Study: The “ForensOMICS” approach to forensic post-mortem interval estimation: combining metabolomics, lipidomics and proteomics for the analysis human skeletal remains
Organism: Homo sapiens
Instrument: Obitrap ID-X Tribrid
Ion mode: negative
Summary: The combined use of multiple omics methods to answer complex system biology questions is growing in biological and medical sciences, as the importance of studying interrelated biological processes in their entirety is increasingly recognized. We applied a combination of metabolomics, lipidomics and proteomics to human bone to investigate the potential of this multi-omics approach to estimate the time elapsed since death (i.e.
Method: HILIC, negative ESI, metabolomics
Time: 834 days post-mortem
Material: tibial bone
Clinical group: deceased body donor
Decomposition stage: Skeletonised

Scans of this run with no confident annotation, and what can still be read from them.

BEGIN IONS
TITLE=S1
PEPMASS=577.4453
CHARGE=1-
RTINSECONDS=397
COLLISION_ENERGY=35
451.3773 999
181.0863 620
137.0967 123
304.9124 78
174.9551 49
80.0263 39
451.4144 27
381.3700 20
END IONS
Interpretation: Candidate ion formulas, none certain: C35H61O6-, score 0.76. Top candidate: [M-H]- of C35H62O6. Under C35H61O6-: fragment formulas: 451.3773 C28H51O4-, 181.0863 C10H13O3-, 137.0967 C9H13O-.

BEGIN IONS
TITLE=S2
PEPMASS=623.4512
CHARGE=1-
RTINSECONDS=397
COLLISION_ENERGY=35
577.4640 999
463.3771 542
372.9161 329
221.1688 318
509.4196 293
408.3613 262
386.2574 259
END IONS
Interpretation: Best ion formula, uncertain: C34H62F3O6-. Another ion of the same compound would help confirm this. Some main peaks are unassigned, so the spectrum may be mixed.

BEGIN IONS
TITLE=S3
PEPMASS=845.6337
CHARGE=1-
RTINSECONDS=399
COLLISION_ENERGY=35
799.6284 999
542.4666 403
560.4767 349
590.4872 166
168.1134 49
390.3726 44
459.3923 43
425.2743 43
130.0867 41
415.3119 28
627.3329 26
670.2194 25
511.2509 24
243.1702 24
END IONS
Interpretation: Best ion formula, uncertain: C48H85N4O8-.
Peak formulas, by exact mass: 799.6284 = C47H83N4O6- loss of CH2O2; 542.4666 = C34H60N3O2-; 425.2743 = C21H37N4O5-; 390.3726 = C26H48NO-; 168.1134 = C8H14N3O-; 130.0867 = C6H12NO2-

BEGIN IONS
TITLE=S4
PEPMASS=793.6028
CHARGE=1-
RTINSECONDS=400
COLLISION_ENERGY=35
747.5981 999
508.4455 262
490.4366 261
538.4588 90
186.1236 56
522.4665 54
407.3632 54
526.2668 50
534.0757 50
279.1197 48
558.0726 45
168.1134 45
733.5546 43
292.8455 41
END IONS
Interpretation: Best ion formula, uncertain: C42H86N2O9P-. A better scan would help confirm this.
Peak formulas, by exact mass: 747.5981 = C41H84N2O7P- loss of CH2O2; 538.4588 = C29H65NO5P-; 508.4455 = C28H63NO4P-; 490.4366 = C28H61NO3P-

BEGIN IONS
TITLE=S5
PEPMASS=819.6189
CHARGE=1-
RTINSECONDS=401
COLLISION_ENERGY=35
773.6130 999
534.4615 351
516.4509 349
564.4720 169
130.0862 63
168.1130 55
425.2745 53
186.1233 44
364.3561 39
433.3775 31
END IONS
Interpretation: Best ion formula, uncertain: C49H85O9-. The selected precursor is its M+2 isotope peak.

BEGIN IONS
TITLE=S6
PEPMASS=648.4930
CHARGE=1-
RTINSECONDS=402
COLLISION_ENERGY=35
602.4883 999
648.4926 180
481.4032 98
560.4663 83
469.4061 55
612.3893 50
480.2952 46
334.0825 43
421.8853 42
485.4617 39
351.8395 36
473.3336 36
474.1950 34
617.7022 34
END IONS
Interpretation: Best ion formula, uncertain: C36H71ClNO6-. Another ion of the same compound would help confirm this.
Peak formulas, by exact mass: 648.4926 = C36H71ClNO6- (precursor); 602.4883 = C35H69ClNO4- loss of CH2O2

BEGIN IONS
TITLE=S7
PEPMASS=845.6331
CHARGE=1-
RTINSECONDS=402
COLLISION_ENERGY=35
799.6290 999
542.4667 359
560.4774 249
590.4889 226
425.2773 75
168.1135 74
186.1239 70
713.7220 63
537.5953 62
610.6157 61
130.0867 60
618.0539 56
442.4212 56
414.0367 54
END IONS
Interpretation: Best ion formula, uncertain: C48H85N4O8-.
Peak formulas, by exact mass: 799.6290 = C47H83N4O6- loss of CH2O2; 610.6157 = C39H80NO3-; 542.4667 = C34H60N3O2-; 537.5953 = C37H77O-; 442.4212 = C27H56NO3-; 186.1239 = C8H16N3O2-; 168.1135 = C8H14N3O-; 130.0867 = C6H12NO2-

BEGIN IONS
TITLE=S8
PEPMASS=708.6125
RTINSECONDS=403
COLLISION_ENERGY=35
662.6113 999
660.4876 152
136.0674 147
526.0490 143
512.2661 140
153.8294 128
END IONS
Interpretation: Tentatively the lipid Cer 42:2;O3 (C42H81NO4, [M+HCOO]-).
Peak formulas, by exact mass: 662.6113 = C42H80NO4- loss of CH2O2

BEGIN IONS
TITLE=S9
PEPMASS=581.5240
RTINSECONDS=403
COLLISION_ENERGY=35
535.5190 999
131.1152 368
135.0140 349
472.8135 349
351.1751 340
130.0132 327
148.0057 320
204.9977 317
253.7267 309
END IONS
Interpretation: Best ion formula, uncertain: C35H69N2O4-. Some main peaks are unassigned, so the spectrum may be mixed.

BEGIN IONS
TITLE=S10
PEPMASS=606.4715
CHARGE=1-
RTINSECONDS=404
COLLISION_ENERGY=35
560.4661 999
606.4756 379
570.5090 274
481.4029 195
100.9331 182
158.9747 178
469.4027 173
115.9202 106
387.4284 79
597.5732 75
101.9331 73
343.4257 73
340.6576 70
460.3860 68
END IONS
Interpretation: Best ion formula, uncertain: C34H65NNaO6-. Another ion of the same compound would help confirm this.
Peak formulas, by exact mass: 606.4756 = C34H65NNaO6- (precursor); 560.4661 = C33H63NNaO4- loss of CH2O2

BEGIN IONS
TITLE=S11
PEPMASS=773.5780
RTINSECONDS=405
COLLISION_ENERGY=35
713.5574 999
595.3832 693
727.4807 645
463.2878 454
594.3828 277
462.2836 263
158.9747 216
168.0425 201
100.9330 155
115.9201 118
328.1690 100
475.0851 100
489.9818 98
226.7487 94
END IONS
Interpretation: [M+HCOO]- of SM 36:2;O2, C41H81N2O6P. Some main peaks are unassigned, so the spectrum may be mixed. The spectrum may be mixed.

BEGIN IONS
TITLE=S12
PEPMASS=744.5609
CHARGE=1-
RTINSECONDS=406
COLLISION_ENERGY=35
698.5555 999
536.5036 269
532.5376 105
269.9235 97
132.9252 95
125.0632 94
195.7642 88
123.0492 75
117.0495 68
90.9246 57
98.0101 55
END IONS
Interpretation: Composition C41H78NO10-; not identified further. Likely class: Sphingolipids. A better scan would help confirm this.
Peak formulas, by exact mass: 698.5555 = C40H76NO8- loss of CH2O2; 536.5036 = C34H66NO3-

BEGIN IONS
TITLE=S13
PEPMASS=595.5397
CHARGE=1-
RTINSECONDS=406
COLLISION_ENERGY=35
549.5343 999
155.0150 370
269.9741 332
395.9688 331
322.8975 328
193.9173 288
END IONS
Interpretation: Best ion formula, uncertain: C36H71N2O4-.

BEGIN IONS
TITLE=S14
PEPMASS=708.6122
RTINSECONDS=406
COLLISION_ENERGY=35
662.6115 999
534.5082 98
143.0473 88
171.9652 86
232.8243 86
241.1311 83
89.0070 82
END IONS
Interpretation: Tentatively the lipid Cer 42:2;O3 (C42H81NO4, [M+HCOO]-).
Peak formulas, by exact mass: 662.6115 = C42H80NO4- loss of CH2O2

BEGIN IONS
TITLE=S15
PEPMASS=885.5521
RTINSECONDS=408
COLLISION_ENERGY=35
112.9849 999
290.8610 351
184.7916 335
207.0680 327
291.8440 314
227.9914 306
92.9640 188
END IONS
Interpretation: Best ion formula, uncertain: C47H82O13P-. A better scan would help confirm this. Some main peaks are unassigned, so the spectrum may be mixed.

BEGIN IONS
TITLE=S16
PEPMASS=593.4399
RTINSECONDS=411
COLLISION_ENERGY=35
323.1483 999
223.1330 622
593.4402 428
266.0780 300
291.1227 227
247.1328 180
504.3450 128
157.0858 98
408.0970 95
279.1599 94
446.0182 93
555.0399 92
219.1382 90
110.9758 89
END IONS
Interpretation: Likely formula C35H62O7 ([M-H]-, ion C35H61O7-).
Peak formulas, by exact mass: 593.4402 = C35H61O7- (precursor); 323.1483 = C17H23O6-; 291.1227 = C16H19O5-; 279.1599 = C16H23O4-; 247.1328 = C15H19O3-; 223.1330 = C13H19O3-; 219.1382 = C14H19O2-; 157.0858 = C8H13O3-

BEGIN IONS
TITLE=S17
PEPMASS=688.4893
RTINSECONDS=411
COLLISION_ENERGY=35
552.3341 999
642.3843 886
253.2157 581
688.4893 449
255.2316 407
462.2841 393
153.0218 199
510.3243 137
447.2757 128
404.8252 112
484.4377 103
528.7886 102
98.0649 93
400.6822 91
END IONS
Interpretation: Composition C37H71NO8P-; not identified further. Some main peaks are unassigned, so the spectrum may be mixed. The spectrum may be mixed.

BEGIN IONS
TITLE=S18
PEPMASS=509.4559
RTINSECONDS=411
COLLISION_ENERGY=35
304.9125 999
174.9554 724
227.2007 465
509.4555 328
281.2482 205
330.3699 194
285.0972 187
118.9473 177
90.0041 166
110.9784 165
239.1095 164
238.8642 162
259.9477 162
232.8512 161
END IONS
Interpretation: Composition C32H61O4-; not identified further. A better scan would help confirm this. Some main peaks are unassigned, so the spectrum may be mixed. The spectrum may be mixed.

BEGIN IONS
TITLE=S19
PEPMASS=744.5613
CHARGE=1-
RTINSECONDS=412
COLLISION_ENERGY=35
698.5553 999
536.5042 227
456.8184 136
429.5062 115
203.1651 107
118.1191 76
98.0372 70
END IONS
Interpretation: Best ion formula, uncertain: C41H78NO10-.
Peak formulas, by exact mass: 698.5553 = C40H76NO8- loss of CH2O2; 536.5042 = C34H66NO3-; 203.1651 = C11H23O3-

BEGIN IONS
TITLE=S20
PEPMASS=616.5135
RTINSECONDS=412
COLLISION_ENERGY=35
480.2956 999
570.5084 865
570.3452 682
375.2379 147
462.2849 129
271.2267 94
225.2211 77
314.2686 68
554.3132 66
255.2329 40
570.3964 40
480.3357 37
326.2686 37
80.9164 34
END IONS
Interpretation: Composition C35H70NO7-; not identified further. Some main peaks are unassigned, so the spectrum may be mixed. The spectrum may be mixed.

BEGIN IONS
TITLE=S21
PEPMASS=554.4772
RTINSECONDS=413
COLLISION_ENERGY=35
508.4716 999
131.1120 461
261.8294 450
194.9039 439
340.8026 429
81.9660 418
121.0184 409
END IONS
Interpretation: Best ion formula, uncertain: C33H64NO5-. Some main peaks are unassigned, so the spectrum may be mixed.

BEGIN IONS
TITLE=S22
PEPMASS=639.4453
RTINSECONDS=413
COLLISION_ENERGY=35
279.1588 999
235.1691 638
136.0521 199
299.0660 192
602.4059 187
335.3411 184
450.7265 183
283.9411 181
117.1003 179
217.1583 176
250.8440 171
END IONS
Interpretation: Best ion formula, uncertain: C36H63O9-. A better scan would help confirm this.
Peak formulas, by exact mass: 279.1588 = C16H23O4-; 235.1691 = C15H23O2-; 217.1583 = C15H21O-

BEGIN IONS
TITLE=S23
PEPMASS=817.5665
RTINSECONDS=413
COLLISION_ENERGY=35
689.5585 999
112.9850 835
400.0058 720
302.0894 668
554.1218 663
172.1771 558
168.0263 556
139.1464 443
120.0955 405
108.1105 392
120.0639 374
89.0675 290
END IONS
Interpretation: Best ion formula, uncertain: C41H83N2NaO10P-. Another ion of the same compound would help confirm this.

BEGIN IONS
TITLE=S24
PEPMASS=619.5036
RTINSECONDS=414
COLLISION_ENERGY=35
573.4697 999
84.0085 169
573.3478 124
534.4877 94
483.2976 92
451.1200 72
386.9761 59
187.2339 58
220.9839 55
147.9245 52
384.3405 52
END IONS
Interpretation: Candidate ion formulas, none certain: C37H67N2O5-, score 0.18. The spectrum may be mixed.

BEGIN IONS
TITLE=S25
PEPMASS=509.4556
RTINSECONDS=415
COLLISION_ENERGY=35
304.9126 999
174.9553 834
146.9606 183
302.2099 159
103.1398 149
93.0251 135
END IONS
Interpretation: Composition C32H61O4-; not identified further. A better scan would help confirm this. Some main peaks are unassigned, so the spectrum may be mixed. The spectrum may be mixed.

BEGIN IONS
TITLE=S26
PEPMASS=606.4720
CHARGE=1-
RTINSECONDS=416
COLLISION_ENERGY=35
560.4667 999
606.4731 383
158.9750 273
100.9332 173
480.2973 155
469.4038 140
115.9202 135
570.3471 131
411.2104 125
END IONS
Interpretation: Best ion formula, uncertain: C34H65NNaO6-. Another ion of the same compound would help confirm this.
Peak formulas, by exact mass: 606.4731 = C34H65NNaO6- (precursor); 560.4667 = C33H63NNaO4- loss of CH2O2

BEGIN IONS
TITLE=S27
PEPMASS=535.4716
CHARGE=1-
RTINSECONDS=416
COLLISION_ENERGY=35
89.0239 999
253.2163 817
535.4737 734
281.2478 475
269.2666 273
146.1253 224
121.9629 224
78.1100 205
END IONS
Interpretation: Best ion formula, uncertain: C34H63O4-. The spectrum may be mixed.
Peak formulas, by exact mass: 535.4737 = C34H63O4- (precursor); 281.2478 = C18H33O2-; 253.2163 = C16H29O2-; 89.0239 = C3H5O3-

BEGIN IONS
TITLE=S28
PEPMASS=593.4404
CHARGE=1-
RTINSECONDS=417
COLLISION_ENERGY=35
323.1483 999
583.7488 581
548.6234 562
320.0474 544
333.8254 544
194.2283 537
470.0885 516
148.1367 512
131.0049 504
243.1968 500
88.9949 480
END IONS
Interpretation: Best ion formula, uncertain: C35H61O7-. A better scan would help confirm this. Some main peaks are unassigned, so the spectrum may be mixed.

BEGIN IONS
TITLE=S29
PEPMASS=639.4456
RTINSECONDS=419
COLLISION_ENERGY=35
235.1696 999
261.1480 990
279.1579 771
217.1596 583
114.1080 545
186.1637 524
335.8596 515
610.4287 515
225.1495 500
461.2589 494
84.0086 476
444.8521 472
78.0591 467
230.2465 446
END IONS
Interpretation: Best ion formula, uncertain: C36H63O9-. A better scan would help confirm this. Some main peaks are unassigned, so the spectrum may be mixed.
